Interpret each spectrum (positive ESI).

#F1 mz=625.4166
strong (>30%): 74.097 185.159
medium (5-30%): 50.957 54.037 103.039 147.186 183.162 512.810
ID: By mass alone: 103.039 C4H7O3+, 74.097 C4H12N+. It comes off at 22 s.

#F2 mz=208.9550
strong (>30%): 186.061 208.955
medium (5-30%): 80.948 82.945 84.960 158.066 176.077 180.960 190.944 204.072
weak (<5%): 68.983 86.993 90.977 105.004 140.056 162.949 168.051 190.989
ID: Precursor loses H2O to 190.944, CO to 180.960. It comes off at 38 s.

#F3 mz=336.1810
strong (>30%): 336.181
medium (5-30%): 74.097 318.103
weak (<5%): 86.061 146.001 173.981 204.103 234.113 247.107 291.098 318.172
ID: Tentative composition C18H26NO5+. Confidence 0.52. It comes off at 63 s.
Annotated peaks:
  m/z 74.097 C4H12N+
  m/z 86.061 C4H8NO+
  m/z 204.103 C12H14NO2+
  m/z 234.113 C13H16NO3+
  m/z 318.172 C18H24NO4+ (H2O lost)
  m/z 336.181 C18H26NO5+ (precursor)

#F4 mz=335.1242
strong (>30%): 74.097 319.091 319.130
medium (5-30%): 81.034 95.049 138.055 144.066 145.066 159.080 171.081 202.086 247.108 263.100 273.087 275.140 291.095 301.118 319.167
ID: Tentative composition C16H19N2O6+. This ion alone may not settle the call. Confidence 0.64. It comes off at 68 s.
Annotated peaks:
  m/z 74.097 C4H12N+
  m/z 81.034 C5H5O+
  m/z 95.049 C6H7O+
  m/z 138.055 C7H8NO2+
  m/z 144.066 C6H10NO3+
  m/z 145.066 C10H9O+
  m/z 159.080 C11H11O+
  m/z 171.081 C12H11O+
  m/z 202.086 C12H12NO2+
  m/z 247.108 C13H15N2O3+ (C3H4O3 lost)

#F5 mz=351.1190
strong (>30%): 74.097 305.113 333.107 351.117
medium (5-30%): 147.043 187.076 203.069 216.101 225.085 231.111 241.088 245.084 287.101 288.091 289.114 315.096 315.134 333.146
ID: By mass alone: 74.097 C4H12N+. It comes off at 75 s.

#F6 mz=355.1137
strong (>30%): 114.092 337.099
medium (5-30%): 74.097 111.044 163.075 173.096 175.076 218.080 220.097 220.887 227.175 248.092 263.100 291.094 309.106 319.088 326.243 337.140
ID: By mass alone: 114.092 C6H12NO+, 111.044 C6H7O2+, 74.097 C4H12N+. It comes off at 91 s.

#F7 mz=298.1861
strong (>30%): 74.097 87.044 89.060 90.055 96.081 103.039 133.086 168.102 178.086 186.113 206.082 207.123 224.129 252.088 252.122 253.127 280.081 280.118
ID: Tentative composition C12H28NO7+. Confidence 0.52. It comes off at 109 s.
Annotated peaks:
  m/z 87.044 C4H7O2+
  m/z 89.060 C4H9O2+
  m/z 103.039 C4H7O3+
  m/z 133.086 C6H13O3+
  m/z 168.102 C9H14NO2+
  m/z 186.113 C9H16NO3+
  m/z 207.123 C9H19O5+ (C3H9NO2 lost)

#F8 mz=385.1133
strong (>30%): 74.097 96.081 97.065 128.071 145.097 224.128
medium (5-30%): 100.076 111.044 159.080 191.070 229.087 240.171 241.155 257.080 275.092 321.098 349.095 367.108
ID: Precursor loses CH2O2 + H2O to 321.098. By mass alone: 145.097 C6H13N2O2+, 128.071 C6H10NO2+, 111.044 C6H7O2+, 100.076 C5H10NO+, 97.065 C6H9O+, 96.081 C6H10N+, 74.097 C4H12N+. It comes off at 116 s.

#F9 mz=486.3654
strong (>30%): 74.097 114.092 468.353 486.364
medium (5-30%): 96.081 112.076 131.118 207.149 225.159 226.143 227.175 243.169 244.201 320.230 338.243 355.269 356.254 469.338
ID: Likely formula C24H47N5O5 ([M+H]+, ion C24H48N5O5+). Confidence 0.78. It comes off at 119 s.
Annotated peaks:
  m/z 74.097 C4H12N+
  m/z 96.081 C6H10N+
  m/z 112.076 C6H10NO+
  m/z 114.092 C6H12NO+
  m/z 131.118 C6H15N2O+
  m/z 207.149 C12H19N2O+
  m/z 225.159 C10H19N5O+•
  m/z 320.230 C13H30N5O4+
  m/z 486.364 C24H48N5O5+ (precursor)

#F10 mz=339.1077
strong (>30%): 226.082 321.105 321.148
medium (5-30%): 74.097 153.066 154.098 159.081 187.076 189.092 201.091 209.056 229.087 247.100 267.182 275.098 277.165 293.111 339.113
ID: Tentative composition C16H19O8+. It comes off at 124 s.

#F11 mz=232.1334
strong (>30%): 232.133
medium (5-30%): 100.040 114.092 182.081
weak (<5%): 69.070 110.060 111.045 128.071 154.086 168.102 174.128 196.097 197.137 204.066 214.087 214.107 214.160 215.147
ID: Likely formula C14H17NO2 ([M+H]+, ion C14H18NO2+). Confidence 0.82. It comes off at 135 s.
Annotated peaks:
  m/z 69.070 C5H9+
  m/z 100.040 C4H6NO2+
  m/z 110.060 C6H8NO+
  m/z 111.045 C6H7O2+
  m/z 114.092 C6H12NO+
  m/z 128.071 C6H10NO2+
  m/z 154.086 C8H12NO2+ (C6H6 lost)
  m/z 168.102 C9H14NO2+ (C5H4 lost)
  m/z 174.128 C12H16N+ (C2H2O2 lost)
  m/z 232.133 C14H18NO2+ (precursor)

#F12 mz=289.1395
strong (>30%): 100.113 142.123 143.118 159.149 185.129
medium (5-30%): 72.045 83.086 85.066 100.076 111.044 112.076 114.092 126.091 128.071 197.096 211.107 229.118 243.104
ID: Likely formula C12H20N2O6 ([M+H]+, ion C12H21N2O6+). Class: Carboxylic acids and derivatives. Confidence 0.79. It comes off at 137 s.
Annotated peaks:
  m/z 72.045 C3H6NO+
  m/z 83.086 C6H11+
  m/z 85.066 C5H9O+
  m/z 100.076 C5H10NO+
  m/z 100.113 C6H14N+
  m/z 111.044 C6H7O2+
  m/z 112.076 C6H10NO+
  m/z 114.092 C6H12NO+
  m/z 126.091 C7H12NO+
  m/z 128.071 C6H10NO2+
  m/z 142.123 C8H16NO+
  m/z 143.118 C7H15N2O+
  m/z 159.149 C8H19N2O+
  m/z 185.129 C9H17N2O2+
  m/z 211.107 C10H15N2O3+ (C2H6O3 lost)
  m/z 229.118 C10H17N2O4+ (C2H4O2 lost)

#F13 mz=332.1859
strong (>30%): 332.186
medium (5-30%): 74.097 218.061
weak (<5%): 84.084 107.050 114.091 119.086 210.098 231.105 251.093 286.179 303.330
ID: Tentative composition C19H26NO4+. Confidence 0.87. It comes off at 146 s.
Annotated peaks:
  m/z 74.097 C4H12N+
  m/z 107.050 C7H7O+
  m/z 114.091 C6H12NO+
  m/z 119.086 C9H11+
  m/z 332.186 C19H26NO4+ (precursor)

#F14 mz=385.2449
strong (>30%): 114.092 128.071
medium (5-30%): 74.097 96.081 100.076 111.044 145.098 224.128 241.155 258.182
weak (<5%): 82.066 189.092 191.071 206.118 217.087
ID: Likely formula C18H32N4O5 ([M+H]+, ion C18H33N4O5+). Confidence 0.87. It comes off at 160 s.
Annotated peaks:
  m/z 74.097 C4H12N+
  m/z 96.081 C6H10N+
  m/z 100.076 C5H10NO+
  m/z 111.044 C6H7O2+
  m/z 114.092 C6H12NO+
  m/z 128.071 C6H10NO2+
  m/z 145.098 C6H13N2O2+
  m/z 206.118 C12H16NO2+
  m/z 224.128 C12H18NO3+
  m/z 241.155 C12H21N2O3+
  m/z 258.182 C12H24N3O3+

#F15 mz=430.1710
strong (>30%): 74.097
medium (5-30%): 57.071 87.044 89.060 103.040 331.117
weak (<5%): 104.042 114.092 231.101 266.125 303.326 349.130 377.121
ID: Tentative composition C19H28NO10+. This ion alone may not settle the call. Confidence 0.88. It comes off at 192 s.
Annotated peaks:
  m/z 57.071 C4H9+
  m/z 87.044 C4H7O2+
  m/z 89.060 C4H9O2+
  m/z 103.040 C4H7O3+
  m/z 349.130 C18H21O7+ (CH7NO3 lost)

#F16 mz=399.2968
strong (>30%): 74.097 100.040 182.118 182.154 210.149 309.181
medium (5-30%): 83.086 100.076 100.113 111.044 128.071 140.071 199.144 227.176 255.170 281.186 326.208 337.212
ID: Likely formula C20H38N4O4 ([M+H]+, ion C20H39N4O4+). Confidence 0.84. It comes off at 201 s.
Annotated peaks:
  m/z 74.097 C4H12N+
  m/z 83.086 C6H11+
  m/z 100.040 C4H6NO2+
  m/z 100.076 C5H10NO+
  m/z 100.113 C6H14N+
  m/z 111.044 C6H7O2+
  m/z 128.071 C6H10NO2+
  m/z 140.071 C7H10NO2+
  m/z 182.118 C10H16NO2+
  m/z 182.154 C11H20NO+
  m/z 199.144 C10H19N2O2+
  m/z 210.149 C12H20NO2+
  m/z 227.176 C12H23N2O2+
  m/z 255.170 C13H23N2O3+
  m/z 281.186 C15H25N2O3+
  m/z 326.208 C16H28N3O4+ (C4H11N lost)

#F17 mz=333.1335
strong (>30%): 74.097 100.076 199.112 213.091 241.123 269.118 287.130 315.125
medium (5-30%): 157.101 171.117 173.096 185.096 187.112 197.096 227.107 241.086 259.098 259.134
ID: Precursor loses CH2O2 to 287.130, CH2O2 + H2O to 269.118, C2H2O3 to 259.134, C6H8O6 to 157.101. By mass alone: 157.101 C12H13+, 100.076 C5H10NO+, 74.097 C4H12N+. It comes off at 206 s.

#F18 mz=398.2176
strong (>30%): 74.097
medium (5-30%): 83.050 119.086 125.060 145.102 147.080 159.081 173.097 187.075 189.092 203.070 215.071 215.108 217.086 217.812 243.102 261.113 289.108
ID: Tentative composition C20H32NO7+. Confidence 0.87. It comes off at 206 s.
Annotated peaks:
  m/z 83.050 C5H7O+
  m/z 119.086 C9H11+
  m/z 125.060 C7H9O2+
  m/z 145.102 C11H13+
  m/z 147.080 C10H11O+
  m/z 159.081 C11H11O+
  m/z 173.097 C12H13O+
  m/z 187.075 C12H11O2+
  m/z 189.092 C12H13O2+
  m/z 215.071 C13H11O3+
  m/z 215.108 C14H15O2+
  m/z 217.086 C13H13O3+

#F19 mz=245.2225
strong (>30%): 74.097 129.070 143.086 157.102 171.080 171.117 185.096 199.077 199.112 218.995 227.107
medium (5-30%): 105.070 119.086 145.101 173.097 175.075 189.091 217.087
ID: By mass alone: 74.097 C4H12N+. It comes off at 206 s.

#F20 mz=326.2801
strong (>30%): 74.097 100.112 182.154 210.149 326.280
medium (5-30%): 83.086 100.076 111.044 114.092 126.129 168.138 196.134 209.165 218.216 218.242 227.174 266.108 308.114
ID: Likely formula C18H35N3O2 ([M+H]+, ion C18H36N3O2+). This scan alone may not settle the call. Confidence 0.76. It comes off at 245 s.
Structure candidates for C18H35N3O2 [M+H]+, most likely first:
  C=CCCCCNC(=O)CCCCC(=O)NCCCCCCN (in silico) (0.10)
  none of these (0.90)
Annotated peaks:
  m/z 74.097 C4H12N+
  m/z 83.086 C6H11+
  m/z 100.076 C5H10NO+
  m/z 100.112 C6H14N+
  m/z 111.044 C6H7O2+
  m/z 114.092 C6H12NO+
  m/z 126.129 C8H16N+
  m/z 168.138 C10H18NO+
  m/z 182.154 C11H20NO+
  m/z 196.134 C11H18NO2+
  m/z 209.165 C12H21N2O+
  m/z 210.149 C12H20NO2+
  m/z 326.280 C18H36N3O2+ (precursor)

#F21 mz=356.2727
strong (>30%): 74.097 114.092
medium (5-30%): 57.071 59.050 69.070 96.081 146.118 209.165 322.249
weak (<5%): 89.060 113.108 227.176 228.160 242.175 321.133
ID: By mass alone: 146.118 C7H16NO2+, 114.092 C6H12NO+, 96.081 C6H10N+, 74.097 C4H12N+, 69.070 C5H9+, 59.050 C3H7O+. It comes off at 257 s.

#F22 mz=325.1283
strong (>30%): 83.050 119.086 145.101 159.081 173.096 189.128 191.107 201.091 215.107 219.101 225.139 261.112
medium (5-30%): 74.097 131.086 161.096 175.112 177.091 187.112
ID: Likely formula C16H20O7 ([M+H]+, ion C16H21O7+). Confidence 0.85. It comes off at 272 s.
Annotated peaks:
  m/z 83.050 C5H7O+
  m/z 119.086 C9H11+
  m/z 131.086 C10H11+
  m/z 145.101 C11H13+
  m/z 159.081 C11H11O+
  m/z 161.096 C11H13O+
  m/z 175.112 C12H15O+
  m/z 177.091 C11H13O2+
  m/z 187.112 C13H15O+
  m/z 189.128 C13H17O+
  m/z 191.107 C12H15O2+
  m/z 201.091 C13H13O2+
  m/z 215.107 C14H15O2+
  m/z 261.112 C15H17O4+ (CH2O2 + H2O lost)

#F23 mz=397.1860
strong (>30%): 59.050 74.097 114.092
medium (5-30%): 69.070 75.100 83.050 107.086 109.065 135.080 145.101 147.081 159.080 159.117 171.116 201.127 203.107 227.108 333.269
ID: Tentative composition C20H29O8+. Confidence 0.83. It comes off at 304 s.
Annotated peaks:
  m/z 59.050 C3H7O+
  m/z 69.070 C5H9+
  m/z 83.050 C5H7O+
  m/z 107.086 C8H11+
  m/z 109.065 C7H9O+
  m/z 135.080 C9H11O+
  m/z 145.101 C11H13+
  m/z 147.081 C10H11O+
  m/z 159.080 C11H11O+
  m/z 159.117 C12H15+
  m/z 171.116 C13H15+
  m/z 201.127 C14H17O+
  m/z 203.107 C13H15O2+

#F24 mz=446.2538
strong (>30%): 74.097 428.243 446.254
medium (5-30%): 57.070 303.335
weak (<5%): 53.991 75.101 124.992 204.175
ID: By mass alone: 74.097 C4H12N+, 57.070 C4H9+. It comes off at 317 s.

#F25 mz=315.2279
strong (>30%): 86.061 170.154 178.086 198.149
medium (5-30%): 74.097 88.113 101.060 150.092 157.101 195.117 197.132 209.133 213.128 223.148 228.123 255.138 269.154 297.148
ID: Tentative composition C16H31N2O4+. This ion alone may not settle the call. Confidence 0.68. It comes off at 335 s.
Annotated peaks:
  m/z 74.097 C4H12N+
  m/z 86.061 C4H8NO+
  m/z 88.113 C5H14N+
  m/z 101.060 C5H9O2+
  m/z 150.092 C9H12NO+
  m/z 157.101 C12H13+
  m/z 170.154 C10H20NO+
  m/z 197.132 C15H17+
  m/z 198.149 C11H20NO2+

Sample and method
Source given for the study: environmental samples
Acquired on: Q Exactive HF
Preparation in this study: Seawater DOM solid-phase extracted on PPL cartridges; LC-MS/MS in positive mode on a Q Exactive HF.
Extract: PPL solid-phase extraction
Method: LC-MS/MS positive mode, Q Exactive HF
Material: seawater dissolved organic matter
Setting: incubation experiment E2
Title: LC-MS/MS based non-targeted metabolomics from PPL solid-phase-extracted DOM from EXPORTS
Keywords: DOM, LC-MS/MS
Accession: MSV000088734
